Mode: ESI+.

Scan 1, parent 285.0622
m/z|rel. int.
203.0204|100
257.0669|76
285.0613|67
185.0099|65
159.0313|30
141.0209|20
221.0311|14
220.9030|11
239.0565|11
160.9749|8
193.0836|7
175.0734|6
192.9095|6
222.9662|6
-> Reads as metal adduct ion. Confidence 0.62. Elutes at 15.0 min.

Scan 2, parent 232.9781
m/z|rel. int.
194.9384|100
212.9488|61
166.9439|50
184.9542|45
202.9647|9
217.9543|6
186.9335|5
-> Reads as inorganic or metal-containing ion. Confidence 0.80. Elutes at 15.0 min.

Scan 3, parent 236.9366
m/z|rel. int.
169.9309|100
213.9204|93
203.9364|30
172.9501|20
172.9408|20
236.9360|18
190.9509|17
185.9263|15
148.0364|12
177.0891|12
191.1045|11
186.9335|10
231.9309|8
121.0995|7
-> Reads as inorganic or metal-containing ion. Confidence 0.80. Elutes at 15.0 min.

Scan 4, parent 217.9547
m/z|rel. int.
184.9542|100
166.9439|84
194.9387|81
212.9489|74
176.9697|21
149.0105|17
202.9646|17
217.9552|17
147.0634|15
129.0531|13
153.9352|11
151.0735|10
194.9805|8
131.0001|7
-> Reads as inorganic or metal-containing ion. Confidence 0.80. Elutes at 15.0 min.

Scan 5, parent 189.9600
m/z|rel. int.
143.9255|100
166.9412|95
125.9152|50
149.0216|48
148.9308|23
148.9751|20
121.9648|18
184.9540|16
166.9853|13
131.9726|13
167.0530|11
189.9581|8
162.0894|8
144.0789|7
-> Reads as inorganic or metal-containing ion. Confidence 0.80. Elutes at 15.0 min.

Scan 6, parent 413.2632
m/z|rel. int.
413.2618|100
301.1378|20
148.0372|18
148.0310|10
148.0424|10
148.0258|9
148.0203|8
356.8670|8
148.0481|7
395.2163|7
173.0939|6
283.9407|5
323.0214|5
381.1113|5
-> By mass alone: 148.0372 C8H6NO2+. Elutes at 15.0 min.

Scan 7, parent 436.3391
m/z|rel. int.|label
149.0217|100|C8H5O3+
167.0317|11|C8H7O4+
279.1553|9|C16H23O4+
315.8445|8|
235.9259|7|
327.7406|7|
382.8776|7|
223.8486|7|
288.3244|7|
120.8316|4|
155.1172|4|
-> C26H46NO4+; most likely C26H42O4 as [M+NH4]+. No structure assigned. Likely class: Benzene and substituted derivatives. A better scan would help confirm this. Confidence 0.78. Elutes at 15.0 min.
Chance of each structure for C26H42O4 [M+NH4]+: Dinonyl phthalate, CCCCCCCCCOC(=O)c1ccccc1C(=O)OCCCCCCCCC: 7% | dinonan-2-yl benzene-1,3-dicarboxylate, CCCCCCCC(C)OC(=O)c1cccc(C(=O)OC(C)CCCCCCC)c1: 3% | other: 90%

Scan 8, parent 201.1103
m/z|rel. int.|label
129.0532|100|C6H9O3+ loss of C4H8O
147.0636|58|C6H11O4+ loss of C4H6
201.1097|30|C10H17O4+ precursor
183.0994|20|C10H15O3+ loss of H2O
131.9728|18|
155.9729|18|
177.9545|16|
132.9572|11|
123.0791|10|C8H11O+ loss of C2H6O3
135.9438|10|
153.9542|9|
151.0736|7|C9H11O2+ loss of CH6O2
149.9834|6|
123.1155|6|C9H15+ loss of CH2O4
-> C10H17O4+; most likely C10H16O4 as [M+H]+. No structure assigned. Confidence 0.86. Elutes at 15.0 min.

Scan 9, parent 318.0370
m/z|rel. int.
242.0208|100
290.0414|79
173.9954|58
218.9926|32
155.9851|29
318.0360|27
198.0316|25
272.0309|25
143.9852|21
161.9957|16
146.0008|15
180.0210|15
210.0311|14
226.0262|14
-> Reads as iron adduct ion (FeC11H18O7+). Confidence 0.90. Elutes at 15.0 min.

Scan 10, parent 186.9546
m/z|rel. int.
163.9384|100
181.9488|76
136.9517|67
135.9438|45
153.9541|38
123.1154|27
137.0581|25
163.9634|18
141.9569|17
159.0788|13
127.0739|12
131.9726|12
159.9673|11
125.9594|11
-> Reads as inorganic or metal-containing ion. Confidence 0.80. Elutes at 15.0 min.

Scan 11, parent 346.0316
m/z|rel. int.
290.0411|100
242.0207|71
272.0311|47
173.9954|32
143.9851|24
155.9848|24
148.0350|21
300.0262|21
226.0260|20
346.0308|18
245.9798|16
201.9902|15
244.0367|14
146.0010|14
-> Reads as iron adduct ion (FeC12H18O8+). Confidence 0.87. Elutes at 15.1 min.

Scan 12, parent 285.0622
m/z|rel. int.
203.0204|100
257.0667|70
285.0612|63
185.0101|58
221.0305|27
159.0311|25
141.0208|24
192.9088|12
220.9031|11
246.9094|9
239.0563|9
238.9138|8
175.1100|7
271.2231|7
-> Reads as metal adduct ion. Confidence 0.62. Elutes at 15.1 min.

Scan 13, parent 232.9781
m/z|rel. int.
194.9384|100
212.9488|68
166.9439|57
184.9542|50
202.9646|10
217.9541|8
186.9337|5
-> Reads as inorganic or metal-containing ion. Confidence 0.80. Elutes at 15.1 min.

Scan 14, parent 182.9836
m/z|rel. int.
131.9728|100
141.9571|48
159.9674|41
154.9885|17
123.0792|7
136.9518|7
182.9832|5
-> Reads as inorganic or metal-containing ion. Confidence 0.80. Elutes at 15.1 min.

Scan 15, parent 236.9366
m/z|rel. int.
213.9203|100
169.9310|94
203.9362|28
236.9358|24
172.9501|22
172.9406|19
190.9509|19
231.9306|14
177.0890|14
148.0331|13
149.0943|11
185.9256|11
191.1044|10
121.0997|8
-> Reads as inorganic or metal-containing ion. Confidence 0.80. Elutes at 15.1 min.

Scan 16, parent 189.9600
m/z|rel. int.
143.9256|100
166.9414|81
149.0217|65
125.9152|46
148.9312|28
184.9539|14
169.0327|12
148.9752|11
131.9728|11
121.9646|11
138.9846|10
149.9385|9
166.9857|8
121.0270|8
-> Reads as inorganic or metal-containing ion. Confidence 0.80. Elutes at 15.1 min.

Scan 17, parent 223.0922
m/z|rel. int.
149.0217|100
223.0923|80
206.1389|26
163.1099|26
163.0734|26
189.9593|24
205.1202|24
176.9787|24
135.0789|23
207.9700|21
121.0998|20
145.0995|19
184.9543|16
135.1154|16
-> Ion formula C10H16NaO4+; adduct and structure open. This ion alone may not settle the call. Elutes at 15.1 min.

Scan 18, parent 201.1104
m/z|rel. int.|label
129.0532|100|C6H9O3+ loss of C4H8O
147.0636|61|C6H11O4+ loss of C4H6
201.1100|30|C10H17O4+ precursor
183.0996|22|C10H15O3+ loss of H2O
131.9728|20|
155.9729|18|
177.9545|13|
132.9573|11|
123.0791|9|C8H11O+ loss of C2H6O3
135.9438|8|
153.9543|8|
151.0735|6|C9H11O2+ loss of CH6O2
137.9625|5|
123.1154|5|C9H15+ loss of CH2O4
-> C10H17O4+; most likely C10H16O4 as [M+H]+. No structure assigned. Confidence 0.86. Elutes at 15.1 min.

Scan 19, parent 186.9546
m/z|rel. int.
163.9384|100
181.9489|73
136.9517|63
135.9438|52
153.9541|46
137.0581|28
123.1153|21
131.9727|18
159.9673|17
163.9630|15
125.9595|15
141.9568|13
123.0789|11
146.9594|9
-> Reads as inorganic or metal-containing ion. Confidence 0.80. Elutes at 15.1 min.

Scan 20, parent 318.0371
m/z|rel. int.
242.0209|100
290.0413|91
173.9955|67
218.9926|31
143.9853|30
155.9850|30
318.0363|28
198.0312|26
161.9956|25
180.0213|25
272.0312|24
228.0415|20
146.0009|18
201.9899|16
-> Reads as iron adduct ion (FeC11H18O7+). Confidence 0.90. Elutes at 15.1 min.

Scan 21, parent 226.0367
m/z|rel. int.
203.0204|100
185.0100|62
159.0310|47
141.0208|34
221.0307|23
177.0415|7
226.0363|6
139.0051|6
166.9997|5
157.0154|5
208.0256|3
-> Reads as calcium adduct ion (CaC8H12NO4+). Confidence 0.88. Elutes at 15.2 min.

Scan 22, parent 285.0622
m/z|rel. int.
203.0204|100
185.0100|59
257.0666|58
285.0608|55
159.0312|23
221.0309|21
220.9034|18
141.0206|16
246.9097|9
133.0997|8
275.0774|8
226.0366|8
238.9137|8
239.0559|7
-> Reads as metal adduct ion. Confidence 0.62. Elutes at 15.2 min.

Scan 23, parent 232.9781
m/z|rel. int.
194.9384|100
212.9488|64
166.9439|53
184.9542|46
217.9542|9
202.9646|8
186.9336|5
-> Reads as inorganic or metal-containing ion. Confidence 0.80. Elutes at 15.2 min.

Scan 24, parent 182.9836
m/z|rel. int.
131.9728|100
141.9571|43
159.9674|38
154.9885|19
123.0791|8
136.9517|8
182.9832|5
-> Reads as inorganic or metal-containing ion. Confidence 0.80. Elutes at 15.2 min.

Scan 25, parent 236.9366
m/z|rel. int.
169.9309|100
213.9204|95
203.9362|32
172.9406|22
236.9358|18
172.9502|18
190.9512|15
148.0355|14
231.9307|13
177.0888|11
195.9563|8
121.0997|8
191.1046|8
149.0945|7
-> Reads as inorganic or metal-containing ion. Confidence 0.80. Elutes at 15.2 min.

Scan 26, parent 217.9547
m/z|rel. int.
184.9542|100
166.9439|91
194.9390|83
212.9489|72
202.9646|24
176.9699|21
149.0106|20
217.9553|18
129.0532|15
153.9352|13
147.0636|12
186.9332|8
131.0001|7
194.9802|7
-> Reads as inorganic or metal-containing ion. Confidence 0.80. Elutes at 15.2 min.

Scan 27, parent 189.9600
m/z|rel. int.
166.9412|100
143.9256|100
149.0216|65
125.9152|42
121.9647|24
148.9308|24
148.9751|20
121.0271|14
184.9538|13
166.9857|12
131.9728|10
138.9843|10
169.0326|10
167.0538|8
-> Reads as inorganic or metal-containing ion. Confidence 0.80. Elutes at 15.2 min.

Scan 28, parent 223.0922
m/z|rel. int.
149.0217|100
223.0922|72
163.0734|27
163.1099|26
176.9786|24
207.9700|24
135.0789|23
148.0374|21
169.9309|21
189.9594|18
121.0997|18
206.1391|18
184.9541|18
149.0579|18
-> Ion formula C10H16NaO4+; adduct and structure open. This ion alone may not settle the call. Elutes at 15.2 min.

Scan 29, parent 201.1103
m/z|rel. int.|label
129.0532|100|C6H9O3+ loss of C4H8O
147.0636|64|C6H11O4+ loss of C4H6
201.1097|34|C10H17O4+ precursor
183.0994|23|C10H15O3+ loss of H2O
155.9729|19|
131.9728|17|
177.9544|15|
123.0792|13|C8H11O+ loss of C2H6O3
132.9572|11|
135.9438|10|
151.0735|9|C9H11O2+ loss of CH6O2
190.9827|8|
153.9539|7|
137.9626|5|
-> C10H17O4+; most likely C10H16O4 as [M+H]+. No structure assigned. Confidence 0.86. Elutes at 15.2 min.

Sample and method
Listed for the study as a whole: Synechococcus, environmental samples
Acquired on: Orbitrap Fusion
Preparation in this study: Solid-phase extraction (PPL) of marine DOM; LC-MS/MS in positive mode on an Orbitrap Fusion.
Material: algal extract diluted in marine DOM
Method: positive mode MS2, Orbitrap Fusion
Study: DOM Interlab-LCMS 2021 - lab20
